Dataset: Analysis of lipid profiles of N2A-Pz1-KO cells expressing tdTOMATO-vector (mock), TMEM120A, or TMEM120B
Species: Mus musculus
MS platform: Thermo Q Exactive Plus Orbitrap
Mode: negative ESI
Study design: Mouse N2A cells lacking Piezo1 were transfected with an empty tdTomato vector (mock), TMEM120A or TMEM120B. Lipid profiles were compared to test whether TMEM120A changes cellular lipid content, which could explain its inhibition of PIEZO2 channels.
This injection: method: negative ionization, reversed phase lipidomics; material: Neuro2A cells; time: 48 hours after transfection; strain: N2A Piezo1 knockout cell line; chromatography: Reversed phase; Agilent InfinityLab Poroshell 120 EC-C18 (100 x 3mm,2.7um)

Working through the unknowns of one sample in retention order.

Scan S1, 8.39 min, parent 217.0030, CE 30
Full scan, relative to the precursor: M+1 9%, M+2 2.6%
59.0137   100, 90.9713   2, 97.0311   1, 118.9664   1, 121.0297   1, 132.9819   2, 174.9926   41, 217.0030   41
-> Neutral losses: C2H2O to 174.9926. Small ions: 59.0137 C2H3O2-. Formula candidates: C7H6ClN2O4-, score 0.12. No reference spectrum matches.

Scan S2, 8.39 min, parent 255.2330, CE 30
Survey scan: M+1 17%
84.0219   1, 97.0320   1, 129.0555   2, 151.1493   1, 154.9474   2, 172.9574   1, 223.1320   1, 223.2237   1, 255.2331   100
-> Ion formula probably C16H31O2-.

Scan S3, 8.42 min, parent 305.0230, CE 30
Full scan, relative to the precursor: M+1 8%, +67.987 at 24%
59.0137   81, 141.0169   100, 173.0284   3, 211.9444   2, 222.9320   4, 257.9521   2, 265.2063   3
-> Probably not a sample metabolite as such: salt cluster ion, C8H12O8Na3-. Confidence 0.96.

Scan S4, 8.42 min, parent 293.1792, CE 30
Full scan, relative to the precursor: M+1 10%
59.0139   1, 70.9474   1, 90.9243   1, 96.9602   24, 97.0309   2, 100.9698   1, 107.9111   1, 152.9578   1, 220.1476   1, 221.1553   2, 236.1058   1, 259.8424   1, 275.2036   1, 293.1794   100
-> C14H29O4S-; most likely C14H30O4S as [M-H]-. No structure assigned. This scan alone may not settle the call. Confidence 0.93.
Ranked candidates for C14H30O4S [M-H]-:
30% Myristyl sulfate, CCCCCCCCCCCCCCOS(=O)(=O)O
3% sodium-tetradecyl-sulfate, CCCCC(CC)CCC(CC(C)C)OS(=O)(=O)O
67% none of these
Peak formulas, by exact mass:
293.1794: C14H29O4S- precursor
221.1553: C14H21O2- (loss of H8O2S)
96.9602: HO4S-
59.0139: C2H3O2-

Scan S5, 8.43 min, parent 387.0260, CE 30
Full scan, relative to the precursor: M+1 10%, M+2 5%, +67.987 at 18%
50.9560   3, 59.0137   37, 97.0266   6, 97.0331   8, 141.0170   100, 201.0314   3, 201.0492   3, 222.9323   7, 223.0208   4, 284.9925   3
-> Probably not a sample metabolite as such: salt cluster ion, C10H15O10Na4-. Confidence 0.86.

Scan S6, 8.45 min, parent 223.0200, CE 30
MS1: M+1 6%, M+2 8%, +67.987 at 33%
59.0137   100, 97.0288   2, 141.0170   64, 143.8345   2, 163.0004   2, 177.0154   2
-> Probably not a sample metabolite as such: salt cluster ion, C6H9O6Na2-. Confidence 0.97.

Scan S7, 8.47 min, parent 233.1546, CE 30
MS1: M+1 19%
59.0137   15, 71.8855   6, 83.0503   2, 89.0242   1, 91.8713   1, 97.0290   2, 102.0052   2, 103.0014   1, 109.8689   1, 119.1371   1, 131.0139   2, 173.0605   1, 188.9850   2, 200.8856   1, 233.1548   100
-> C15H21O2-; most likely C15H22O2 as [M-H]-. No structure assigned. Confidence 0.80.
Peak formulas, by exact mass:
233.1548: C15H21O2- precursor
97.0290: C5H5O2-
83.0503: C5H7O-
59.0137: C2H3O2-

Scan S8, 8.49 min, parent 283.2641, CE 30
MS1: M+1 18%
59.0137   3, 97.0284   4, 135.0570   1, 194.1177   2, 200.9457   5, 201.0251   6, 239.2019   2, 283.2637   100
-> C18H35O2-; most likely C18H36O2 as [M-H]-. No structure assigned.

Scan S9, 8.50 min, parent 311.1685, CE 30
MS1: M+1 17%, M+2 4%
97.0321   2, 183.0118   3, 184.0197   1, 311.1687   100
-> Tentatively 4-undecan-3-ylbenzenesulfonic acid, CCCCCCCCC(CC)c1ccc(S(=O)(=O)O)cc1 or a related isomer (C17H28O3S, [M-H]-). Confidence 0.51.
Ranked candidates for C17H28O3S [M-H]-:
7% 4-undecan-3-ylbenzenesulfonic acid, CCCCCCCCC(CC)c1ccc(S(=O)(=O)O)cc1
6% 4-undecan-2-ylbenzenesulfonic acid, CCCCCCCCCC(C)c1ccc(S(=O)(=O)O)cc1
3% C11-LAS, CCCCCCC(CCCC)c1ccc(S(=O)(=O)O)cc1
84% none of these
Peak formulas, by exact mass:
311.1687: C17H27O3S- precursor
184.0197: C8H8O3S-•
183.0118: C8H7O3S-

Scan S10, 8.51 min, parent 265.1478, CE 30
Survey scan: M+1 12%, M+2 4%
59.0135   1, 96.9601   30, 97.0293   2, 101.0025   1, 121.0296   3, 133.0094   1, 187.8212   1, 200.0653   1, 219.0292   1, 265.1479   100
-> Likely Dodecyl sulfate, CCCCCCCCCCCCOS(=O)(=O)O or a close isomer (C12H26O4S, [M-H]-). Confidence 0.74.
Ranked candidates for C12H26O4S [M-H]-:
74% Dodecyl sulfate, CCCCCCCCCCCCOS(=O)(=O)O
26% none of these
Peak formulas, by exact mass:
265.1479: C12H25O4S- precursor
97.0293: C5H5O2-
96.9601: HO4S-

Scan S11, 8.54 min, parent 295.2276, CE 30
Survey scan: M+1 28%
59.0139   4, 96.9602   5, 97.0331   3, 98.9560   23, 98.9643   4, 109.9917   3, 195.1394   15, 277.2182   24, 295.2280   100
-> C18H31O3-; most likely C18H32O3 as [M-H]-. No structure assigned. Class: Fatty Acyls. Confidence 0.99.
Peak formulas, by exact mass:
295.2280: C18H31O3- precursor
277.2182: C18H29O2- (loss of H2O)
195.1394: C12H19O2-
59.0139: C2H3O2-

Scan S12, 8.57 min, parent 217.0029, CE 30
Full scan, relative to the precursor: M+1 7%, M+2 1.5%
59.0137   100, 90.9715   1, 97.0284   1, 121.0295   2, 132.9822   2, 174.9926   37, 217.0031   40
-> Neutral losses: C2H2O to 174.9926. Small ions: 59.0137 C2H3O2-. Formula candidates: C6H6N2O5P-, score 0.17. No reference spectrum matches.

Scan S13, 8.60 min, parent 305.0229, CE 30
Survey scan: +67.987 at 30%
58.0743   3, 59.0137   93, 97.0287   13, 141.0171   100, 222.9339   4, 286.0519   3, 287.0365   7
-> Probably not a sample metabolite as such: salt cluster ion, C8H12O8Na3-. Confidence 0.96.

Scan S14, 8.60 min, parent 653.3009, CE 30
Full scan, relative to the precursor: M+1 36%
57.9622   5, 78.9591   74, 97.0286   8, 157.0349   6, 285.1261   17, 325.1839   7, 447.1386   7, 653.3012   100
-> Ion formula probably C33H51O9P2-. Confidence 0.64.
Peak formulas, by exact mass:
653.3012: C33H51O9P2- precursor
285.1261: C14H22O4P-
97.0286: C5H5O2-
78.9591: O3P-

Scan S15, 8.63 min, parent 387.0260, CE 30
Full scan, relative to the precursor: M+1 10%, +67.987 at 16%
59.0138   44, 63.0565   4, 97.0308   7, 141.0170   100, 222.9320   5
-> Probably not a sample metabolite as such: salt cluster ion, C10H15O10Na4-. Confidence 0.85.
